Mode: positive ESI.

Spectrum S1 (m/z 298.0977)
[125.0693 | 3 / 133.1024 | 3 / 136.0624 | 100 = C5H6N5+ / 137.0629 | 12 / 147.0429 | 3 / 164.0951 | 14 = C9H12N2O+•]
Call: C11H16N5O3S+; most likely C11H15N5O3S as [M+H]+. No structure assigned. RT 1.9 min.
Chance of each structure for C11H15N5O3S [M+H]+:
- 5'-methylthioadenosine, CSCC1OC(n2cnc3c(N)ncnc32)C(O)C1O: 0.26
- CC1(n2cnc3c(N)ncnc32)OC(CO)C(O)C1S: 0.03
- not listed: 0.71

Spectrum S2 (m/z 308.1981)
[84.0832 | 9 / 121.0303 | 16 / 122.0607 | 5 = C7H8NO+ / 123.0805 | 6 = C8H11O+ / 128.1084 | 5 = C7H14NO+ / 134.0613 | 15 = C8H8NO+ / 135.0610 | 4 / 137.1077 | 98 = C8H13N2+ / 138.1118 | 6 / 150.0568 | 5 / 178.0510 | 6 = C9H8NO3+ / 203.1555 | 7 = C13H19N2+ / 205.1717 | 6 = C13H21N2+ / 220.1834 | 7 / 221.1662 | 50 = C13H21N2O+ loss of C3H5NO2 / 222.1671 | 9 / 222.1974 | 6 = C13H24N3+ loss of C3H2O3 / 262.1924 | 13 = C15H24N3O+ loss of CH2O2 / 264.2094 | 56 = C15H26N3O+ loss of CO2 / 265.2084 | 13 / 266.1876 | 36 = C14H24N3O2+ loss of C2H2O / 308.1968 | 100 = C16H26N3O3+ (precursor)]
Call: C16H26N3O3+; most likely C16H25N3O3 as [M+H]+. No structure assigned. A better scan would help confirm this. RT 1.8 min.

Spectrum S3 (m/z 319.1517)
[110.0722 | 5 = C5H8N3+ / 111.0564 | 4 / 126.0680 | 4 / 132.0447 | 8 = C8H6NO+ / 140.0813 | 5 / 143.1178 | 4 = C7H15N2O+ / 150.0562 | 10 = C8H8NO2+ / 151.0620 | 5 / 187.0884 | 7 = C11H11N2O+ / 202.0975 | 5 / 231.0776 | 38 = C12H11N2O3+ loss of C2H8N4 / 232.0804 | 8 / 233.1406 | 12 = C12H17N4O+ loss of C2H2N2O2 / 257.1059 | 6 = C13H13N4O2+ loss of CH6N2O / 259.1190 | 47 = C13H15N4O2+ loss of CH4N2O / 260.1183 | 5 / 277.1305 | 100 = C13H17N4O3+ loss of CH2N2 / 278.1338 | 11 / 284.1151 | 34 = C14H14N5O2+ loss of H2O + NH3 / 302.1254 | 27 = C14H16N5O3+ loss of NH3 / 303.1285 | 5 / 319.1515 | 8 = C14H19N6O3+ (precursor)]
Call: Tentative composition C14H19N6O3+. A better scan would help confirm this. RT 2.7 min.

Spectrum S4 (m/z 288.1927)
[72.0812 | 56 = C4H10N+ / 84.0461 | 10 / 84.0817 | 10 = C5H10N+ / 86.0971 | 31 = C5H12N+ / 110.0717 | 9 = C5H8N3+ / 112.1115 | 11 / 129.1027 | 100 = C6H13N2O+ / 130.0708 | 9 / 130.1228 | 21 = C7H16NO+ / 132.1017 | 7 = C6H14NO2+ / 136.0762 | 10 = C8H10NO+ / 143.1180 | 7 = C7H15N2O+ / 146.0621 | 16 / 167.0740 | 9 / 168.0831 | 18 / 169.0910 | 8 / 170.0968 | 82 = C12H12N+ / 180.0817 | 17 / 182.0970 | 12 / 210.0936 | 9 / 216.0992 | 20 = C8H14N3O4+ loss of C5H12 / 226.0841 | 7]
Call: C13H26N3O4+; most likely C13H25N3O4 as [M+H]+. No structure assigned. RT 2.7 min.

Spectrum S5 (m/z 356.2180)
[84.0444 | 6 = C4H6NO+ / 84.0814 | 7 = C5H10N+ / 93.0452 | 5 = C5H5N2+ / 95.0615 | 6 = C5H7N2+ / 110.0720 | 100 = C5H8N3+ / 111.0550 | 7 = C5H7N2O+ / 111.0740 | 5 / 112.0882 | 6 = C5H10N3+ / 129.0733 | 4 / 129.1054 | 5 / 136.0765 | 4 = C8H10NO+ / 141.0648 | 4 / 143.1163 | 4 / 156.0776 | 48 = C6H10N3O2+ / 178.0508 | 8 = C9H8NO3+ / 200.1411 | 4 = C9H18N3O2+ / 292.2001 | 5 / 310.2134 | 40 = C16H28N3O3+ loss of CH2O2 / 311.1915 | 5 / 311.2182 | 12 / 354.1988 | 7 / 356.2192 | 77 = C17H30N3O5+ (precursor)]
Call: C17H30N3O5+; most likely C17H29N3O5 as [M+H]+. No structure assigned. Class: Carboxylic acids and derivatives. A better scan would help confirm this. RT 2.7 min.

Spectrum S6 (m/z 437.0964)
[162.0559 | 17 = C9H8NO2+ / 163.0591 | 3 / 190.0504 | 2 / 208.0616 | 4 = C10H10NO4+ / 209.0639 | 1 / 230.0430 | 100 = C10H9NNaO4+ / 231.0464 | 11 / 232.0479 | 1 / 246.0086 | 6 / 248.0559 | 1 / 264.0186 | 5 / 265.0201 | 1 / 282.0295 | 6]
Call: Tentative composition C20H18N2NaO8+. RT 2.3 min.

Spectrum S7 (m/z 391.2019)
[83.0608 | 14 = C4H7N2+ / 84.0458 | 21 = C4H6NO+ / 86.0974 | 24 = C5H12N+ / 101.0724 | 11 = C4H9N2O+ / 104.0540 | 11 = C4H10NS+ / 110.0706 | 7 / 113.0721 | 10 = C5H9N2O+ / 120.0816 | 14 = C8H10N+ / 129.0659 | 21 = C5H9N2O2+ / 129.1026 | 6 = C6H13N2O+ / 133.0327 | 25 = C5H9O2S+ / 136.0768 | 7 = C8H10NO+ / 141.0672 | 12 = C6H9N2O2+ / 150.0587 | 45 = C5H12NO2S+ / 152.1071 | 15 = C9H14NO+ / 169.1367 | 16 / 196.1456 | 100 = C10H18N3O+ / 197.1295 | 74 = C10H17N2O2+ / 214.1553 | 39 = C10H20N3O2+ / 224.1404 | 9 = C11H18N3O2+ / 242.1514 | 6 = C11H20N3O3+ / 373.1905 | 15 = C16H29N4O4S+ loss of H2O]
Call: Tentatively Gln-Leu-Met, CSCCC(NC(=O)C(CC(C)C)NC(=O)C(N)CCC(N)=O)C(=O)O or a related isomer (C16H30N4O5S, [M+H]+). RT 2.7 min.
Chance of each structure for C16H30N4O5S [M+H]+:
- Gln-Leu-Met, CSCCC(NC(=O)C(CC(C)C)NC(=O)C(N)CCC(N)=O)C(=O)O: 0.17
- Gln-Ile-Met, CCC(C)C(NC(=O)C(N)CCC(N)=O)C(=O)NC(CCSC)C(=O)O: 0.14
- not listed: 0.69

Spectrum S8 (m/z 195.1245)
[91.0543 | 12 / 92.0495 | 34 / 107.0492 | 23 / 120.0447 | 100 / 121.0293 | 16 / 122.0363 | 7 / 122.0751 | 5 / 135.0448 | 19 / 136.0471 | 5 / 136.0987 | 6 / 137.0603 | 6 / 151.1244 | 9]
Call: Candidate ion formulas, none certain: C9H15N4O+ 0.84. Assuming C9H15N4O+: assigned ions: 122.0363 C5H4N3O+, 120.0447 C7H6NO+, 107.0492 C7H7O+, 92.0495 C6H6N+, 91.0543 C7H7+. RT 0.9 min.

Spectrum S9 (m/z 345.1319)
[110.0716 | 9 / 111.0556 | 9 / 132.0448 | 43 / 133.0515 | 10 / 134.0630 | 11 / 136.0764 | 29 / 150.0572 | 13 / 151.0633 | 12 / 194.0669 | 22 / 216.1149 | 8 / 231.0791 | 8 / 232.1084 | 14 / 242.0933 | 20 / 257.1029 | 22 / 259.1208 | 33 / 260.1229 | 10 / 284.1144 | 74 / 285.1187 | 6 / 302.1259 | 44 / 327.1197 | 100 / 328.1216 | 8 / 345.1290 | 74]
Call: Neutral losses: HNCO to 302.1259. Low-mass fragments fit 111.0556 C5H7N2O+, 110.0716 C5H8N3+. RT 1.5 min.

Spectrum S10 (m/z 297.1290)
[84.0815 | 10 = C5H10N+ / 86.0999 | 10 / 95.0834 | 8 / 103.0537 | 9 / 104.0539 | 7 = C4H10NS+ / 110.0717 | 25 / 120.0817 | 100 = C8H10N+ / 123.0809 | 14 = C8H11O+ / 129.1028 | 24 = C6H13N2O+ / 130.0656 | 8 = C9H8N+ / 130.0859 | 9 / 133.0329 | 22 = C5H9O2S+ / 146.0598 | 7 / 150.0608 | 7 / 162.0574 | 7 / 165.1034 | 10 = C9H13N2O+ / 192.0630 | 8 / 226.0482 | 7 / 237.1555 | 7 / 295.1581 | 10 / 295.1962 | 8 / 297.1263 | 12 = C14H21N2O3S+ (precursor)]
Call: Tentative composition C14H21N2O3S+. RT 2.8 min.
Chance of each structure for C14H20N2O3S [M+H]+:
- H-Phe-Met-OH, CSCCC(NC(=O)C(N)Cc1ccccc1)C(=O)O: 0.16
- not listed: 0.84

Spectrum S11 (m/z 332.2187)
[72.0821 | 8 = C4H10N+ / 74.0617 | 4 / 84.0450 | 2 / 84.0824 | 2 / 86.0983 | 3 / 101.0719 | 13 = C4H9N2O+ / 110.0982 | 4 / 112.0768 | 2 / 112.1130 | 2 / 120.0818 | 10 = C8H10N+ / 121.0840 | 5 / 128.1072 | 21 = C7H14NO+ / 129.1041 | 9 / 132.1014 | 2 / 138.0945 | 1 / 155.1202 | 2 / 173.1292 | 100 = C8H17N2O2+ / 174.1326 | 6 / 187.1439 | 3 / 201.1243 | 3 / 231.1691 | 2 / 290.2257 | 2]
Call: C15H30N3O5+; most likely C15H29N3O5 as [M+H]+. No structure assigned. RT 2.7 min.
Chance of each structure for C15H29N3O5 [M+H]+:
- Thr-Val-Ile, CCC(C)C(NC(=O)C(NC(=O)C(N)C(C)O)C(C)C)C(=O)O: 0.19
- Thr-Val-Leu, CC(C)CC(NC(=O)C(NC(=O)C(N)C(C)O)C(C)C)C(=O)O: 0.17
- not listed: 0.64

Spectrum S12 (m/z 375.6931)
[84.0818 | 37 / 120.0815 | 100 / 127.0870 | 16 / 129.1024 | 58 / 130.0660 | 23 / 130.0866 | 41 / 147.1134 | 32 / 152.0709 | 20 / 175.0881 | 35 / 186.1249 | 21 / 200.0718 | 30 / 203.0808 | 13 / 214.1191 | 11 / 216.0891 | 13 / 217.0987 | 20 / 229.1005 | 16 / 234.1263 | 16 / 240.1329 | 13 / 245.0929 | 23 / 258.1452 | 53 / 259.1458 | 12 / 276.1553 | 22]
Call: Low-mass fragments fit 147.1134 C6H15N2O2+, 130.0660 C9H8N+, 120.0815 C8H10N+, 84.0818 C5H10N+. Often a marker: 130.0660 (indole methylene), 120.0815 (phenylalanine immonium), 84.0818 (lysine or pipecolate immonium); isomers are possible. RT 2.7 min.

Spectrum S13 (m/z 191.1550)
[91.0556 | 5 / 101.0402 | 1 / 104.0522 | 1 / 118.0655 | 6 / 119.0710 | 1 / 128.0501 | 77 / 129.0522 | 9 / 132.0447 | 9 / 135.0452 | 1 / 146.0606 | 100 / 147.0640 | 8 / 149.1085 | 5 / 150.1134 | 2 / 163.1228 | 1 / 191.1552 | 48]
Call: Composition C12H19N2+; not identified further. A better scan would help confirm this. Much of the strong signal is not assigned to this ion. RT 2.8 min.

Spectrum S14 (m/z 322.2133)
[84.0474 | 4 / 84.0832 | 9 / 110.0701 | 8 / 110.0953 | 4 / 120.0817 | 7 = C8H10N+ / 129.1042 | 7 / 136.0773 | 5 = C8H10NO+ / 151.1238 | 69 = C9H15N2+ / 162.0547 | 7 / 202.0208 | 4 / 206.1166 | 12 / 219.1880 | 7 = C14H23N2+ / 234.1976 | 7 = C14H24N3+ loss of C3H4O3 / 235.1817 | 22 = C14H23N2O+ loss of C3H5NO2 / 276.2116 | 13 / 278.2234 | 49 = C16H28N3O+ loss of CO2 / 279.2277 | 11 / 280.2043 | 32 = C15H26N3O2+ loss of C2H2O / 281.1982 | 4 / 304.1658 | 8 / 320.1946 | 7 / 322.2125 | 100 = C17H28N3O3+ (precursor)]
Call: Composition C17H28N3O3+; not identified further. A better scan would help confirm this. RT 2.6 min.

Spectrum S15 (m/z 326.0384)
[110.0727 | 11 = C5H8N3+ / 216.0094 | 9 / 232.0289 | 26 = C9H6N5OS+ loss of C2H6O2S / 233.0372 | 100 = C9H7N5OS+• / 234.0408 | 21 / 246.0446 | 69 = C10H8N5OS+ loss of CH4O2S / 247.0467 | 13 / 251.9998 | 7 / 260.0242 | 33 = C10H6N5O2S+ loss of CH6OS / 261.0317 | 70 = C10H7N5O2S+• / 262.0352 | 15 / 262.1537 | 8 / 264.0006 | 25 / 265.0089 | 12 = C9H7N5OS2+• / 279.0295 | 11 / 279.9965 | 67 = C9H6N5O2S2+ loss of C2H6O / 280.0320 | 9 / 280.1663 | 52 / 281.0019 | 8 / 295.0198 | 33 = C10H9N5O2S2+• / 308.0257 | 44 / 326.0376 | 38 = C11H12N5O3S2+ (precursor)]
Call: Likely Urothion, CSc1c(C(O)CO)sc2nc3nc(N)[nH]c(=O)c3nc12 (C11H11N5O3S2, [M+H]+). RT 2.5 min.
Chance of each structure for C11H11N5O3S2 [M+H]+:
- Urothion, CSc1c(C(O)CO)sc2nc3nc(N)[nH]c(=O)c3nc12: 0.77
- not listed: 0.23

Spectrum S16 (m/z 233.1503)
[74.0611 | 100 = C3H8NO+ / 84.0431 | 10 / 84.0829 | 7 / 86.0973 | 82 = C5H12N+ / 97.0661 | 15 = C6H9O+ / 107.0500 | 9 = C7H7O+ / 109.1019 | 8 = C8H13+ / 115.0573 | 6 / 130.0874 | 6 = C6H12NO2+ / 132.1019 | 25 = C6H14NO2+ / 161.1111 | 6 / 169.1355 | 7 = C9H17N2O+ loss of CH2O2 + H2O / 187.1428 | 10]
Call: C10H21N2O4+; most likely C10H20N2O4 as [M+H]+. No structure assigned. RT 0.8 min.
Chance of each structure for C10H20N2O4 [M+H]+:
- Threonylleucine, CC(C)CC(NC(=O)C(N)C(C)O)C(=O)O: 0.30
- Thr-Ile, CCC(C)C(NC(=O)C(N)C(C)O)C(=O)O: 0.10
- not listed: 0.60

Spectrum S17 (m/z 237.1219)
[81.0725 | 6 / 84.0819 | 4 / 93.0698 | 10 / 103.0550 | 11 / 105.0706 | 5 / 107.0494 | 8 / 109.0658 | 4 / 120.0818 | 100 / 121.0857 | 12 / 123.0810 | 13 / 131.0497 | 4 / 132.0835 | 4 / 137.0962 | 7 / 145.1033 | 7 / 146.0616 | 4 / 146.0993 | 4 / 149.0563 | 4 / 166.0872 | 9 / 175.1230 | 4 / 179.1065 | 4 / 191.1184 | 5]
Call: Low-mass fragments fit 93.0698 C7H9+. RT 1.3 min.

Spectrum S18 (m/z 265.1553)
[70.0645 | 5 / 72.0821 | 56 = C4H10N+ / 84.0806 | 5 = C5H10N+ / 91.0554 | 4 = C7H7+ / 103.0540 | 6 = C8H7+ / 107.0500 | 3 / 109.0635 | 3 / 110.0703 | 3 / 116.0709 | 5 = C5H10NO2+ / 117.0707 | 3 / 119.0796 | 3 / 120.0818 | 100 = C8H10N+ / 121.0851 | 8 / 122.0731 | 3 / 123.0799 | 7 / 137.1087 | 4 = C8H13N2+ / 149.0598 | 5 = C9H9O2+ / 156.0778 | 3 / 166.0869 | 19 = C9H12NO2+ loss of C5H9NO / 167.0777 | 3 / 191.1168 | 3 / 221.1272 | 4]
Call: C14H21N2O3+; most likely C14H20N2O3 as [M+H]+. No structure assigned. Class: Carboxylic acids and derivatives. RT 2.6 min.
Chance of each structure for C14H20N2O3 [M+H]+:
- Valylphenylalanine, CC(C)C(N)C(=O)NC(Cc1ccccc1)C(=O)O: 0.10
- not listed: 0.90

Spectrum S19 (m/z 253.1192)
[84.0819 | 7 = C5H10N+ / 95.0496 | 4 = C6H7O+ / 97.0682 | 3 / 103.0535 | 7 / 107.0500 | 13 = C7H7O+ / 119.0869 | 6 = C9H11+ / 120.0815 | 100 = C8H10N+ / 121.0862 | 7 / 123.0878 | 3 / 131.0508 | 10 = C9H7O+ / 137.0965 | 6 = C9H13O+ / 148.1140 | 10 / 149.0953 | 3 / 159.1138 | 3 / 162.0947 | 5 / 164.0710 | 6 = C9H10NO2+ loss of C3H7NO2 / 166.0858 | 12 / 179.1073 | 3]
Call: Tentatively Ser-phe, NC(CO)C(=O)NC(Cc1ccccc1)C(=O)O or a related isomer (C12H16N2O4, [M+H]+). Class: Carboxylic acids and derivatives. RT 1.1 min.
Chance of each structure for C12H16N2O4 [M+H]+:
- Ser-phe, NC(CO)C(=O)NC(Cc1ccccc1)C(=O)O: 0.39
- H-Phe-Ser-OH, NC(Cc1ccccc1)C(=O)NC(CO)C(=O)O: 0.03
- not listed: 0.58

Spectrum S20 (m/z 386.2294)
[76.0404 | 22 = C2H6NO2+ / 83.0621 | 4 / 91.0552 | 81 = C7H7+ / 92.0575 | 5 / 95.0618 | 8 = C5H7N2+ / 110.0719 | 81 = C5H8N3+ / 111.0575 | 5 / 112.0895 | 7 / 120.0821 | 8 = C8H10N+ / 129.1038 | 5 = C6H13N2O+ / 148.0754 | 5 / 156.0783 | 43 = C6H10N3O2+ / 165.0559 | 4 = C9H9O3+ / 194.0826 | 77 = C10H12NO3+ / 195.0880 | 10 / 213.1507 | 4 = C12H21O3+ / 229.1572 | 8 = C11H21N2O3+ / 325.2151 | 4 = C17H29N2O4+ loss of CH3NO2 / 340.2252 | 59 = C17H30N3O4+ loss of CH2O2 / 341.2205 | 12 / 342.2353 | 5 / 386.2294 | 100 = C18H32N3O6+ (precursor)]
Call: Tentative composition C18H32N3O6+. RT 2.5 min.

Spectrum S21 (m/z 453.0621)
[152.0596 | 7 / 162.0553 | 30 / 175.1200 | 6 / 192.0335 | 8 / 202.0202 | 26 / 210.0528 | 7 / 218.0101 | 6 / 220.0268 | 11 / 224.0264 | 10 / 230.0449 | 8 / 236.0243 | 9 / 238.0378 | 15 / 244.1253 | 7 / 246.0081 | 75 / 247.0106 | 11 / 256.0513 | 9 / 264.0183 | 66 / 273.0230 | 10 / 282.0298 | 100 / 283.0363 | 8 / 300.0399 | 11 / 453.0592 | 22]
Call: Candidate ion formulas, none certain: C18H17N2O10S+ 0.29. RT 2.4 min.

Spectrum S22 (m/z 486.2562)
[70.0662 | 9 = C4H8N+ / 84.0815 | 5 = C5H10N+ / 86.0967 | 7 = C5H12N+ / 90.0557 | 4 = C3H8NO2+ / 102.0602 | 6 / 110.0731 | 5 / 129.1014 | 6 / 130.0888 | 4 / 143.1193 | 57 = C7H15N2O+ / 144.1233 | 6 / 171.1131 | 21 = C8H15N2O2+ / 173.1304 | 4 = C8H17N2O2+ / 181.0971 | 20 = C7H11N5O+• / 187.1083 | 100 = C8H15N2O3+ / 188.1124 | 12 / 209.0933 | 31 = C10H13N2O3+ / 210.0962 | 4 / 276.2135 | 4 / 293.1363 | 5 = C11H21N2O7+ / 295.1158 | 5 = C10H19N2O8+ / 295.1509 | 6 = C11H23N2O7+ / 298.1396 | 6]
Call: C21H36N5O8+; most likely C21H35N5O8 as [M+H]+. No structure assigned. A better scan would help confirm this. RT 2.5 min.

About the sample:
Organism or sample type: Mus musculus
Acquired on: maXis
Preparation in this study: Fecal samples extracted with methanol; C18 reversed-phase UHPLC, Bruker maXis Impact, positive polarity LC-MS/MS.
Run details: extract: methanol; material: feces; method: C18 RP-UHPLC, positive mode, maXis Impact
Data set: SEED Mouse Fecal
